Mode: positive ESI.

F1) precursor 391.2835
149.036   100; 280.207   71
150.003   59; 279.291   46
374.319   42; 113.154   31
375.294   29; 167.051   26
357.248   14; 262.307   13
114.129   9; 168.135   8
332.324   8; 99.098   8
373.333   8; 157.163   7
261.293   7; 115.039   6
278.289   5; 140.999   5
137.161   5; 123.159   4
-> Best ion formula, uncertain: C24H39O4+. This scan alone may not settle the call. Some main peaks are unassigned, so the spectrum may be mixed. Retention time: 756 s.

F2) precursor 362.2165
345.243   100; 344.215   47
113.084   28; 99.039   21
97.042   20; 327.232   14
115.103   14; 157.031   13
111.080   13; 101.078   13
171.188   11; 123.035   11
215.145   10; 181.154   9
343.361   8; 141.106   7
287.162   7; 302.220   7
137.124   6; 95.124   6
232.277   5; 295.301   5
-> Composition C17H32NO7+; not identified further. This scan alone may not settle the call. Some main peaks are unassigned, so the spectrum may be mixed. Retention time: 757 s.

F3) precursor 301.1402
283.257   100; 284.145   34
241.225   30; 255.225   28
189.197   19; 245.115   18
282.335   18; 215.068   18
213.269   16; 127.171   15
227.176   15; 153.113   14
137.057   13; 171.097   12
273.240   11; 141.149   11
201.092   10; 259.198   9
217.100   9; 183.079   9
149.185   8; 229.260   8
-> Composition C16H22NaO4+; not identified further. Another ion of the same compound would help confirm this. Some main peaks are unassigned, so the spectrum may be mixed. Retention time: 760 s.

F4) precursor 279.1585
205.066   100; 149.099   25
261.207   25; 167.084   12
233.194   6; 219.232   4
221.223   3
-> Composition C16H23O4+; not identified further. This scan alone may not settle the call. Some main peaks are unassigned, so the spectrum may be mixed. Retention time: 762 s.

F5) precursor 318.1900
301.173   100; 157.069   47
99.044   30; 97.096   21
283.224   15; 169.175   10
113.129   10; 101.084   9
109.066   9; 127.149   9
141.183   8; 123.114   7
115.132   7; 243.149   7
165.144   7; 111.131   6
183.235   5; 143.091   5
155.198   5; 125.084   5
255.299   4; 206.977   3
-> Composition C15H28NO6+; not identified further. This scan alone may not settle the call. Some main peaks are unassigned, so the spectrum may be mixed. Retention time: 763 s.

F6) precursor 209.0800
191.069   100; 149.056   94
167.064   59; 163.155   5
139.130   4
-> Ion C11H13O4+, likely [M+H]+ of C11H12O4; structure open. Some main peaks are unassigned, so the spectrum may be mixed. Retention time: 764 s.

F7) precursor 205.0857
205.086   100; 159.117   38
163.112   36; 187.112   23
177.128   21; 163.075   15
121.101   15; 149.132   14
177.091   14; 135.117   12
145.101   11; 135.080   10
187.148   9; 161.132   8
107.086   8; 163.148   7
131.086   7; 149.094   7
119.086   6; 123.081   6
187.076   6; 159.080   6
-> Best ion formula, uncertain: C12H13O3+. This scan alone may not settle the call. Retention time: 768 s.

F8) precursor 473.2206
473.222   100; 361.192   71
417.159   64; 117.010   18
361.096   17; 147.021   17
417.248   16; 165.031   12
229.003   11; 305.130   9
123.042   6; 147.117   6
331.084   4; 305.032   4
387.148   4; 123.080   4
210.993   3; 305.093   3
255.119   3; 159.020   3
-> Losses from the precursor: C4H8 to 417.159. Small ions: 147.117 C11H15+, 123.080 C8H11O+. Retention time: 776 s.

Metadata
Species: Homo sapiens
Mass spectrometer: LTQ Orbitrap Velos
Sample: treatment: Ebola virus infection; material: hepatocarcinoma cell line cells; time: 72 h; method: lipidomics LC-MS/MS positive mode, LTQ Orbitrap Velos; extract: chloroform/methanol lipid phase (MPLEx)
Dataset: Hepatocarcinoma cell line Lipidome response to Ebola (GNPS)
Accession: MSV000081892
